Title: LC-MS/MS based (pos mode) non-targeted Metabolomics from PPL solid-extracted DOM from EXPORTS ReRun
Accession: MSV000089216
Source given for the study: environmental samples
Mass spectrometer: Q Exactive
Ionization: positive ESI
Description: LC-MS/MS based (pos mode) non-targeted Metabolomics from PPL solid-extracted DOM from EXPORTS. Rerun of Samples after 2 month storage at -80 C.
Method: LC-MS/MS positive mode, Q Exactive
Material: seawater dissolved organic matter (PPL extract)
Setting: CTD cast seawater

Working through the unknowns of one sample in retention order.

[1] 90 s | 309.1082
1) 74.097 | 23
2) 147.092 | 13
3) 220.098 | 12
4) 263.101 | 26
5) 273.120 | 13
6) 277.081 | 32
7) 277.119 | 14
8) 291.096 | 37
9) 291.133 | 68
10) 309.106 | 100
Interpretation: The ion is C14H17N2O6+. This scan alone may not settle the call.

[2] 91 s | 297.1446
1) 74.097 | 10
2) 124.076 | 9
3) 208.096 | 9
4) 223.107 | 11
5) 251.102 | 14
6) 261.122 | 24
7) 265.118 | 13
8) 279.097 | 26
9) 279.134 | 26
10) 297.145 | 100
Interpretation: Mass differences fit H2O to 279.134, CH4O to 265.118. Main product ions: 265.118 C13H17N2O4+, 124.076 C7H10NO+, 74.097 C4H12N+. Ion formula probably C14H21N2O5+.

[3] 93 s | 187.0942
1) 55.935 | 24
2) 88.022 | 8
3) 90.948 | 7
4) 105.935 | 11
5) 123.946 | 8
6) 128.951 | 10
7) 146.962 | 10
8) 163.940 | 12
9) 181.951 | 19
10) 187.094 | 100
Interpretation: The ion is C7H16NaO4+. This ion alone may not settle the call.

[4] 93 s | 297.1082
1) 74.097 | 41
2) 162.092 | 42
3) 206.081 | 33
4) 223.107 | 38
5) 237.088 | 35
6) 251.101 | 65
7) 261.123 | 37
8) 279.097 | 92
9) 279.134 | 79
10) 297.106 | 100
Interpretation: Mass differences fit C2H4O2 to 237.088, C2H2O3 to 223.107. The ion is C13H17N2O6+. This scan alone may not settle the call.

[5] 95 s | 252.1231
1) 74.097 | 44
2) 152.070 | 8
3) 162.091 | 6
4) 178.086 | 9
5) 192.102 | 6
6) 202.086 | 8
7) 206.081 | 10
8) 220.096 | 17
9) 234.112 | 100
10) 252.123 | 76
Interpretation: Mass differences fit H2O to 234.112, C2H6O to 206.081. Fragments: 234.112 C13H16NO3+, 206.081 C11H12NO3+, 178.086 C10H12NO2+, 74.097 C4H12N+. Likely formula C13H17NO4 ([M+H]+, ion C13H18NO4+). Confidence 0.87.

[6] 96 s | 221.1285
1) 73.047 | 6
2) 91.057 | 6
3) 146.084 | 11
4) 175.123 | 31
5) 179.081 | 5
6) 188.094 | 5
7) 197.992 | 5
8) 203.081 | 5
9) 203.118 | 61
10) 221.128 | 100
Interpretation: Mass differences fit H2O to 203.118, CH2O2 to 175.123. Likely formula C12H16N2O2 ([M+H]+, ion C12H17N2O2+). Confidence 0.84.

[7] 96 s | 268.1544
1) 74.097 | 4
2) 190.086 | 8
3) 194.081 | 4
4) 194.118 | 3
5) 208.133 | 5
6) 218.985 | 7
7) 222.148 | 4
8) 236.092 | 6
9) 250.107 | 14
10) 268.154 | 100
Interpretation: Mass differences fit C2H4O2 to 208.133. Fragments: 208.133 C12H18NO2+, 194.118 C11H16NO2+, 194.081 C10H12NO3+, 74.097 C4H12N+. Likely formula C14H21NO4 ([M+H]+, ion C14H22NO4+).

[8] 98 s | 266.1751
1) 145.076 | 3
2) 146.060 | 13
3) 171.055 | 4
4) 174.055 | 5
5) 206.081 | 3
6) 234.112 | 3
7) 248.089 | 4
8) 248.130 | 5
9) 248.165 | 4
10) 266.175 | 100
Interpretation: Mass differences fit H2O to 248.165. Ion formula probably C15H24NO3+.

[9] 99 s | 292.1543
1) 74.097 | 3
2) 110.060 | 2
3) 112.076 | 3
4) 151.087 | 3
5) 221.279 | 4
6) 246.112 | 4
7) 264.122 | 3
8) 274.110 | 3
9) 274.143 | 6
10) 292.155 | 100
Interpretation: Mass differences fit C2H6O to 246.112. Likely formula C16H21NO4 ([M+H]+, ion C16H22NO4+).

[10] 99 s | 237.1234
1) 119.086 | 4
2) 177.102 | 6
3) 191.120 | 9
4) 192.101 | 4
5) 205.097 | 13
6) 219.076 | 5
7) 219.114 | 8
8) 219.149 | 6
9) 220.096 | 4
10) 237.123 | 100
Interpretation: Mass differences fit NH3 to 220.096, H2O to 219.114, CH4O to 205.097, C2H4O2 to 177.102. The ion is C12H17N2O3+. This scan alone may not settle the call. Confidence 0.97.
Ranked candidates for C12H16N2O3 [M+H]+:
Cyclobarbital, CCC1(C2=CCCCC2)C(=O)NC(=O)NC1=O (0.33)
not listed (0.67)

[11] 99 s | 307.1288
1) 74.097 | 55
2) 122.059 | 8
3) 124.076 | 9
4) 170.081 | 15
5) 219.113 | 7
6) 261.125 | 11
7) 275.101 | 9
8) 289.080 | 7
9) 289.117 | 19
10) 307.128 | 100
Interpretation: Mass differences fit CH2O2 to 261.125. Ion formula probably C15H19N2O5+. Confidence 0.80.

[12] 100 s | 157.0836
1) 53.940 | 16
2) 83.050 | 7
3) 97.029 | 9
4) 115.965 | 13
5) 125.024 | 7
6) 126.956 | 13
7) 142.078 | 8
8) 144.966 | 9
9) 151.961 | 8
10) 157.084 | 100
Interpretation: Fragments with one fitting formula: 97.029 C5H5O2+, 83.050 C5H7O+.

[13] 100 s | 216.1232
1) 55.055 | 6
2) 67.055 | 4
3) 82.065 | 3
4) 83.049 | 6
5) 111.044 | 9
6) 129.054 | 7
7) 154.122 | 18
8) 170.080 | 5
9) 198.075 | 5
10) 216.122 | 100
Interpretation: Fragments with one fitting formula: 111.044 C6H7O2+, 83.049 C5H7O+, 55.055 C4H7+.

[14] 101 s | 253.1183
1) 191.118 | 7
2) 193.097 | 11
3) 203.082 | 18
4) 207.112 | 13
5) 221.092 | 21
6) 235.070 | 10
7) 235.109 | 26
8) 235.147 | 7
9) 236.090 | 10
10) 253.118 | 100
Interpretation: Mass differences fit H2O to 235.109, CH4O to 221.092, C2H4O2 to 193.097. Likely formula C12H16N2O4 ([M+H]+, ion C12H17N2O4+). Confidence 0.77.

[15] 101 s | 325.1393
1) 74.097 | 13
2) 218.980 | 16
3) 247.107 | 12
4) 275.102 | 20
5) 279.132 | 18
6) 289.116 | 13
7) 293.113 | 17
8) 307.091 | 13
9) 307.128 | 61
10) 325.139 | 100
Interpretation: Mass differences fit CH4O to 293.113. Ion formula probably C15H21N2O6+. This scan alone may not settle the call.

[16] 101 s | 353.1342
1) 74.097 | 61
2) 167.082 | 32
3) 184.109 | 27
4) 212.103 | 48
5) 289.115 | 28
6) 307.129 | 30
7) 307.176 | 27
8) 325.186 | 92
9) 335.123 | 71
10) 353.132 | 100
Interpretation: Mass differences fit CH2O2 to 307.129. Ion formula probably C16H21N2O7+. This scan alone may not settle the call.

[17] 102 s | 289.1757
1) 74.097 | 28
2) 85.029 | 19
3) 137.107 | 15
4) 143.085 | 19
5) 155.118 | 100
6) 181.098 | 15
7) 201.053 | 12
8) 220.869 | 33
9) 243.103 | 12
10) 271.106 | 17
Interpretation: Fragments with one fitting formula: 85.029 C4H5O2+, 74.097 C4H12N+.

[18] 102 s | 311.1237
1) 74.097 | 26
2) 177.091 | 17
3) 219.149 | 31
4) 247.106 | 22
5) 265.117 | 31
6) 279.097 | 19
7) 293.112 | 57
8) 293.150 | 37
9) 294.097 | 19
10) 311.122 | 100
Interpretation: Fragments with one fitting formula: 74.097 C4H12N+.

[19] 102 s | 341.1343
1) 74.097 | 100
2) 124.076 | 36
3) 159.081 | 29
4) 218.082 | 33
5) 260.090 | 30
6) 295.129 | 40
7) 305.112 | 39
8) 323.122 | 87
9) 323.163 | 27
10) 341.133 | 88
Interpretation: Mass differences fit CH2O2 to 295.129. Ion formula probably C15H21N2O7+. This scan alone may not settle the call. Confidence 0.80.

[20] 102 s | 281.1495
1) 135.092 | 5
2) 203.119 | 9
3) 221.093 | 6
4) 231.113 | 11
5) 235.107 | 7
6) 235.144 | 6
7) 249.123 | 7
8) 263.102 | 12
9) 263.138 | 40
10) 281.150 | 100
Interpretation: Mass differences fit CH4O to 249.123, CH2O2 to 235.144, C2H6O to 235.107, C6H10O4 to 135.092. Main product ions: 231.113 C13H15N2O2+, 203.119 C12H15N2O+. The ion is C14H21N2O4+.

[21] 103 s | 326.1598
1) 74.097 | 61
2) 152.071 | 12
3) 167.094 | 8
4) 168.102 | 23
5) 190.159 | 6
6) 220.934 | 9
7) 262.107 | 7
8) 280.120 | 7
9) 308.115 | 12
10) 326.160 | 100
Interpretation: Mass differences fit C2H6O to 280.120. Ion formula probably C16H24NO6+. The call may need more than this one scan. Confidence 0.58.

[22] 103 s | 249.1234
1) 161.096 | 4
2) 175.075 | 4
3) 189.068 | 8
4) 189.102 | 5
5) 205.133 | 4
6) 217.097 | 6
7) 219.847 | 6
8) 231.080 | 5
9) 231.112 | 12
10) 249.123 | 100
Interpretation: Mass differences fit CH4O to 217.097, CO2 to 205.133, C2H4O2 to 189.102. Ion formula probably C13H17N2O3+.

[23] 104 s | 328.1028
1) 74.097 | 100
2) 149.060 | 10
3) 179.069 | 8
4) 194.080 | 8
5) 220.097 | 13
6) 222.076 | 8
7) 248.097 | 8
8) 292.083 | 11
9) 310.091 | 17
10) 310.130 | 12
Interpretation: Mass differences fit 2 H2O to 292.083. Likely formula C14H17NO8 ([M+H]+, ion C14H18NO8+). Confidence 0.85.
Ranked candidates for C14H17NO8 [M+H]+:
Acetaminophen glucuronide, CC(=O)Nc1ccc(OC2OC(C(=O)O)C(O)C(O)C2O)cc1 (0.12)
COc1cc(C(=O)C(CCCCC(=O)O)(C(C)=O)C(=O)O)on1 (0.03)
not listed (0.85)

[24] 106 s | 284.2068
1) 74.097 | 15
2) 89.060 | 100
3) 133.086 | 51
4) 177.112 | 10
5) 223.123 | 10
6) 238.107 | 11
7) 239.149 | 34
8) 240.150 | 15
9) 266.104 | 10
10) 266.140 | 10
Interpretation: Mass differences fit C2H7N to 239.149. Main product ions: 133.086 C6H13O3+, 89.060 C4H9O2+. Ion formula probably C12H30NO6+. Confidence 0.60.

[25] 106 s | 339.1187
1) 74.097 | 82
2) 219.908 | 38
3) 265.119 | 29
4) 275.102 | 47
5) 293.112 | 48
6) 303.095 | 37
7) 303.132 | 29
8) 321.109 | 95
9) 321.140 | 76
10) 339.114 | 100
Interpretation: Mass differences fit H2O to 321.109, C2H2O3 to 265.119. Fragment formulas: 321.109 C15H17N2O6+, 265.119 C13H17N2O4+, 74.097 C4H12N+. Likely formula C15H18N2O7 ([M+H]+, ion C15H19N2O7+). Confidence 0.83.
Ranked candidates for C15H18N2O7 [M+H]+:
COc1cc(N2C(=O)NC(CCC(=O)O)C2=O)cc(OC)c1OC (0.18)
not listed (0.82)

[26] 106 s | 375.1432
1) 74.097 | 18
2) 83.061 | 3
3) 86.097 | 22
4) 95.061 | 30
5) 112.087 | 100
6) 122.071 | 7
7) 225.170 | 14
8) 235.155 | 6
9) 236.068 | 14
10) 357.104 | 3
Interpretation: Fragments with one fitting formula: 112.087 C5H10N3+, 95.061 C5H7N2+, 86.097 C5H12N+.

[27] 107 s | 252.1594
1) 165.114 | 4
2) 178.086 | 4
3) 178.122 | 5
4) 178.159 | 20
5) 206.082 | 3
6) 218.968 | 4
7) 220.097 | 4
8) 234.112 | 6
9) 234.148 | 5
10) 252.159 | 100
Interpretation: Mass differences fit C2H2O3 to 178.159. Ion formula probably C14H22NO3+. This scan alone may not settle the call.

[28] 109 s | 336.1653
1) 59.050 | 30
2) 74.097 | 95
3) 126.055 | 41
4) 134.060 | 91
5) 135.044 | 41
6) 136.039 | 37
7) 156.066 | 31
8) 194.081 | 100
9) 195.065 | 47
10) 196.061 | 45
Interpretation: Likely formula C14H25NO8 ([M+H]+, ion C14H26NO8+). Confidence 0.76.

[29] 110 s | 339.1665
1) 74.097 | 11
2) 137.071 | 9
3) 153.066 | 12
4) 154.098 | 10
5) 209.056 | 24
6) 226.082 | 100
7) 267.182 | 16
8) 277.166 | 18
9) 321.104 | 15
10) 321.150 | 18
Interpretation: Fragments with one fitting formula: 154.098 C7H12N3O+, 153.066 C7H9N2O2+, 137.071 C7H9N2O+. Candidate ion formulas, none certain: C15H23N4O5+ (52% of fragment height). Top candidate: [M+H]+ of C15H22N4O5.

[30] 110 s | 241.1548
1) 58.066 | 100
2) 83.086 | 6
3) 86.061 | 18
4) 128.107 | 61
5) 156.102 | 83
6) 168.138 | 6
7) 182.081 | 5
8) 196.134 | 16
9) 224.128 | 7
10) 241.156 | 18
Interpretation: Mass differences fit CH3NO to 196.134. Likely formula C12H20N2O3 ([M+H]+, ion C12H21N2O3+). Confidence 0.77.
